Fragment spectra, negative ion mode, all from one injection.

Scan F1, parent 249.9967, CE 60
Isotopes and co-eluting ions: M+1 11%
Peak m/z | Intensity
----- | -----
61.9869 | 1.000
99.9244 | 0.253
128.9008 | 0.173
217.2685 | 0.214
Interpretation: Likely inorganic or metal-containing ion. (p = 0.65). RT 11.2 min.

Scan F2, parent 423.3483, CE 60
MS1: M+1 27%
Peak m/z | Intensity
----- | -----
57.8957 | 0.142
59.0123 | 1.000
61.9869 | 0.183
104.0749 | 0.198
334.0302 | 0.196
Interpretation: Ion formula probably C26H47O4-. Some main peaks are unassigned, so the spectrum may be mixed. RT 11.8 min.

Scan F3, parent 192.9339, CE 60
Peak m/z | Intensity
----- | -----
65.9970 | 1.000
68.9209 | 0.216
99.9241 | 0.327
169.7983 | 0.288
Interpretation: Likely inorganic or metal-containing ion. (p = 0.65). RT 12.0 min.

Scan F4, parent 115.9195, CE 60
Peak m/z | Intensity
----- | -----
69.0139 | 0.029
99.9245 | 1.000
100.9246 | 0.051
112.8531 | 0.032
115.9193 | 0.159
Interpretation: Likely inorganic or metal-containing ion. (p = 0.65). RT 12.3 min.

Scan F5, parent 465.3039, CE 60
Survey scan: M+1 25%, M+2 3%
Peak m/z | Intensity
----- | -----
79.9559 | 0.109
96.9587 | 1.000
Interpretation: The ion is C27H45O4S-. This scan alone may not settle the call. RT 12.8 min.

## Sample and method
Species: Rattus norvegicus
Acquired on: Thermo Q Exactive Orbitrap
Health: healthy control
Treatment: normal saline (control)
Material: feces
Sample: duration: 2 weeks; sample source: normal saline; concentration: 0.90%
Project: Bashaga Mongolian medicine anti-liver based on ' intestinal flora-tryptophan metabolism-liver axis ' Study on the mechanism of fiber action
